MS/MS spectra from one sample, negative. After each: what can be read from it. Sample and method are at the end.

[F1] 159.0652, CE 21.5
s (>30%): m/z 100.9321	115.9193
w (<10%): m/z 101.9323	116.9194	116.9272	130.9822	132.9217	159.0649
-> Reads as inorganic or metal-containing ion. Estimated probability 0.80. The spectrum may be mixed. Elutes at 25.1 min.

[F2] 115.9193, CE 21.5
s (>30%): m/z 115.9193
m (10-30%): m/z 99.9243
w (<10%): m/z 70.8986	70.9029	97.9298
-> Reads as inorganic or metal-containing ion. Estimated probability 0.65. Elutes at 25.2 min.

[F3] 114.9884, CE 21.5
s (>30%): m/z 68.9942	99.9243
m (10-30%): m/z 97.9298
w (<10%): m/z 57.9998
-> Reads as inorganic or metal-containing ion. This scan alone may not settle the call. Estimated probability 0.78. The spectrum may be mixed. Elutes at 25.2 min.

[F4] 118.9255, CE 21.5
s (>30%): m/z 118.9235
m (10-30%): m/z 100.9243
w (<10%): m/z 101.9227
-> Reads as inorganic or metal-containing ion. This scan alone may not settle the call. Estimated probability 0.78. The spectrum may be mixed. Elutes at 25.2 min.

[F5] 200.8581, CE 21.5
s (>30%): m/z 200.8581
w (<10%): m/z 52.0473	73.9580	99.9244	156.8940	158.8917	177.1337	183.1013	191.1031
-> Reads as inorganic or metal-containing ion. Estimated probability 0.80. The spectrum may be mixed. Elutes at 25.2 min.

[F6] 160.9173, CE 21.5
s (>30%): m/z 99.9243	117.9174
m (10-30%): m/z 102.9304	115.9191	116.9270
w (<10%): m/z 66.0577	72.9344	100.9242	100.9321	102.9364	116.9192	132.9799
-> Reads as inorganic or metal-containing ion. Estimated probability 0.80. The spectrum may be mixed. Elutes at 25.2 min.

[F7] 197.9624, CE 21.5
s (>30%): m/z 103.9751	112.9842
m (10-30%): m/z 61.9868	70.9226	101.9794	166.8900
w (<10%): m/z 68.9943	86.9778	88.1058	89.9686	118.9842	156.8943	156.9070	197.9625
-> Reads as inorganic or metal-containing ion. Estimated probability 0.80. Elutes at 25.2 min.

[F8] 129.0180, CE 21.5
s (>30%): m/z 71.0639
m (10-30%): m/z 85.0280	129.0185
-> Reads as inorganic or metal-containing ion. This scan alone may not settle the call. Estimated probability 0.78. The spectrum may be mixed. Elutes at 25.2 min.

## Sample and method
Source: Solanum lycopersicum
MS platform: Thermo Q Exactive Plus Orbitrap
Study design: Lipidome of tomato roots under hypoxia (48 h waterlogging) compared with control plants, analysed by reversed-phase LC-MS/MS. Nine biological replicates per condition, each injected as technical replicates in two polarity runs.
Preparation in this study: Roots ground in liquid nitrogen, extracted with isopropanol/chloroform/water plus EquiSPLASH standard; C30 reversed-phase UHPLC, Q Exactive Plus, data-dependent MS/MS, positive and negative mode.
This injection: strain: Moneymaker; material: roots; extract: isopropanol/chloroform/methanol lipid extraction; method: C30 reversed phase, negative mode; treatment: hypoxia (48 h waterlogging)
Title: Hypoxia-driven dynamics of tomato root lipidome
